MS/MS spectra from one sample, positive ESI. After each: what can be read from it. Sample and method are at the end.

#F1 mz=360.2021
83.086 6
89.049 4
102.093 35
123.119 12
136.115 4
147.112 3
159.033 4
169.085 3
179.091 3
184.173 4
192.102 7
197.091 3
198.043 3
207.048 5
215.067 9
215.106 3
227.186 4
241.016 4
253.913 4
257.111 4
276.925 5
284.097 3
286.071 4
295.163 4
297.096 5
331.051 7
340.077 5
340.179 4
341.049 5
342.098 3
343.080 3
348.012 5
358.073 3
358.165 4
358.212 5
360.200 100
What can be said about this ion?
Fragments with one fitting formula: 147.112 C6H15N2O2+, 83.086 C6H11+. RT 2.0 min.

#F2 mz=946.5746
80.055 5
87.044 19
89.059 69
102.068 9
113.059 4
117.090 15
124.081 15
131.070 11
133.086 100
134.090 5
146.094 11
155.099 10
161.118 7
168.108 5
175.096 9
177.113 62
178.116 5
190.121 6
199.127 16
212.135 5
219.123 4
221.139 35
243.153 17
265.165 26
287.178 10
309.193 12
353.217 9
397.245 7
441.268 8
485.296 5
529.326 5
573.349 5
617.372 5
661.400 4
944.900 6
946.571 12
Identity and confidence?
Fragments with one fitting formula: 89.059 C4H9O2+, 87.044 C4H7O2+. RT 4.2 min.

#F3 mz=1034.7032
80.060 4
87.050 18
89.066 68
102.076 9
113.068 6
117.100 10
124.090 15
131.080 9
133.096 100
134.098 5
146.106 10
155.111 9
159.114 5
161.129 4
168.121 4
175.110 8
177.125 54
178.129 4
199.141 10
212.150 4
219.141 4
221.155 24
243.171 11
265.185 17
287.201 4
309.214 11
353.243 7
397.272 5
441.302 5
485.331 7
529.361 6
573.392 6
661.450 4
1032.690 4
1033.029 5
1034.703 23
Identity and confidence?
Fragments with one fitting formula: 131.080 C5H11N2O2+. RT 4.3 min.

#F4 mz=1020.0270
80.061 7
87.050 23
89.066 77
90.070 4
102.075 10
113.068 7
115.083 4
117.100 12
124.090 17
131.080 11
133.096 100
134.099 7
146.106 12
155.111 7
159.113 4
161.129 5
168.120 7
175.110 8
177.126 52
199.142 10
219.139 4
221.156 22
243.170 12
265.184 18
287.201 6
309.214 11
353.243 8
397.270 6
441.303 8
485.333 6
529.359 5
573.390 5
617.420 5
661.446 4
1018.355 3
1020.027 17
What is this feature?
Fragments with one fitting formula: 131.080 C5H11N2O2+. RT 4.3 min.

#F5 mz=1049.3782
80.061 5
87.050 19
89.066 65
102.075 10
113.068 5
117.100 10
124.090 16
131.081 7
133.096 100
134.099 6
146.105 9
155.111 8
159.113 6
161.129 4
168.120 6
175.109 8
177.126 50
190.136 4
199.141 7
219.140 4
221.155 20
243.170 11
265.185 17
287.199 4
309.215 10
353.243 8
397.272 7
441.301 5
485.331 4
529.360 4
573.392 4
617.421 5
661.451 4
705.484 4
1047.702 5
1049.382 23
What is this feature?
Fragments with one fitting formula: 131.081 C5H11N2O2+. RT 4.3 min.

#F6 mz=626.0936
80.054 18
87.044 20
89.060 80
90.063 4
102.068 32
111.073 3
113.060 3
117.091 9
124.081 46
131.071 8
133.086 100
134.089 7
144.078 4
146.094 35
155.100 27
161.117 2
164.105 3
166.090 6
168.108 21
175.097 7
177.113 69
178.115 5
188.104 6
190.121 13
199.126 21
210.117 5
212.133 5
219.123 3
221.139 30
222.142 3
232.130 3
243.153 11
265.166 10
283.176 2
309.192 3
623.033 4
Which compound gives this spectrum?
Fragments with one fitting formula: 131.071 C6H11O3+, 89.060 C4H9O2+, 87.044 C4H7O2+. RT 4.5 min.

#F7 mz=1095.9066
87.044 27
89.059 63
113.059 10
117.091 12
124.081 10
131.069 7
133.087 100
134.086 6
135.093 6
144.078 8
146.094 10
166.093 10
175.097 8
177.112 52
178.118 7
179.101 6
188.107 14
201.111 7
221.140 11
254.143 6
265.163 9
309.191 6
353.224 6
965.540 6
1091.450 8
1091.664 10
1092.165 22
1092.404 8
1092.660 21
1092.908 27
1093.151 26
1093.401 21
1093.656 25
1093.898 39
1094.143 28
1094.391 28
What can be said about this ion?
Fragments with one fitting formula: 117.091 C6H13O2+, 89.059 C4H9O2+, 87.044 C4H7O2+. RT 4.5 min.

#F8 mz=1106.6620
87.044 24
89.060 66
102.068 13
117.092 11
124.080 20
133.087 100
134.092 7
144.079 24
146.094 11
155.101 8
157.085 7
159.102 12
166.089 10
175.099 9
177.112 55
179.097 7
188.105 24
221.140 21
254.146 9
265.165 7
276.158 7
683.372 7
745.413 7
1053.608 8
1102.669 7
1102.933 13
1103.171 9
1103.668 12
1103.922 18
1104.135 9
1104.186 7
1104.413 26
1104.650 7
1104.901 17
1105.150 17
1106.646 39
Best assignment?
Fragments with one fitting formula: 159.102 C8H15O3+, 89.060 C4H9O2+, 87.044 C4H7O2+. RT 4.5 min.

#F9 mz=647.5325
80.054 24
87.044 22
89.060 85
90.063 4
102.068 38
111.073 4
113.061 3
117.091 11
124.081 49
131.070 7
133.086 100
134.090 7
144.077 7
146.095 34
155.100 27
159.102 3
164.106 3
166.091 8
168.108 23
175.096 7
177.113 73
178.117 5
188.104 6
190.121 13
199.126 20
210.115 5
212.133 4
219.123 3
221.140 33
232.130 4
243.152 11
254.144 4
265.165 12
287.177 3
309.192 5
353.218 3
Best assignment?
Fragments with one fitting formula: 117.091 C6H13O2+, 89.060 C4H9O2+, 87.044 C4H7O2+. RT 4.5 min.

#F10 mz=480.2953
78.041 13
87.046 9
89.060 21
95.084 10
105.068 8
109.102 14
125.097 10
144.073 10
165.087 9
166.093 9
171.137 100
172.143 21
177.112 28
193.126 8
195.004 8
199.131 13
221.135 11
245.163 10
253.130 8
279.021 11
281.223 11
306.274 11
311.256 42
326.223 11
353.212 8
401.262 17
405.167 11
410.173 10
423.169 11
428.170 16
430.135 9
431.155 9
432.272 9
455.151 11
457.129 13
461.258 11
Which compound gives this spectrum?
Fragments with one fitting formula: 109.102 C8H13+, 89.060 C4H9O2+. RT 5.1 min.

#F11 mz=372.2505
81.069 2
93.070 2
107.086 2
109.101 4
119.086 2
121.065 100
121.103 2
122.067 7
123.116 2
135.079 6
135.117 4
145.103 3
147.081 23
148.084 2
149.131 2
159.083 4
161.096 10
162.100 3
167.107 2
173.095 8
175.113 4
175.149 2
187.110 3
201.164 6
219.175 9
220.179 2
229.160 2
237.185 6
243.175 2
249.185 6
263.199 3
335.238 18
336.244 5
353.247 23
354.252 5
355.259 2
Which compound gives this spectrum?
Best ion formula, uncertain: C23H34NO3+. A better scan would help confirm this. RT 5.6 min.

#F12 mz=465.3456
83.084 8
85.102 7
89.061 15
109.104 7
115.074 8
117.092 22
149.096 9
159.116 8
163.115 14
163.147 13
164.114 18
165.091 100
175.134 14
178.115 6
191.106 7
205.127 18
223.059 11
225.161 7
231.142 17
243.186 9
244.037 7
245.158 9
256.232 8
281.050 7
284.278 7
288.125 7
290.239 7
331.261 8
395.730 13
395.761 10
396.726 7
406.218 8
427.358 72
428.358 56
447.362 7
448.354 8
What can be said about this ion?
Fragments with one fitting formula: 163.147 C12H19+, 149.096 C10H13O+, 117.092 C6H13O2+. RT 7.4 min.

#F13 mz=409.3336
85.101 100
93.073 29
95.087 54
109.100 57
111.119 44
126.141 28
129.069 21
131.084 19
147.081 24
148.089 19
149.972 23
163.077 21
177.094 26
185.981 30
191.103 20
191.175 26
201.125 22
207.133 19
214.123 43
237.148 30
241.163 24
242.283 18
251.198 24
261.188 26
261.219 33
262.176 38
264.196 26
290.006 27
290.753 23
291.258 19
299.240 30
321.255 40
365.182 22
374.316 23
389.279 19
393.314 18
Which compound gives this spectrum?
Fragments with one fitting formula: 109.100 C8H13+, 85.101 C6H13+. RT 7.8 min.

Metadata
Sample origin: Homo sapiens
Acquired on: maXis impact HD
Run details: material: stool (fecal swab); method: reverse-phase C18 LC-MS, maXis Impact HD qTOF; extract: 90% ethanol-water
Project: American Gut Phase 1 - Metabolomics
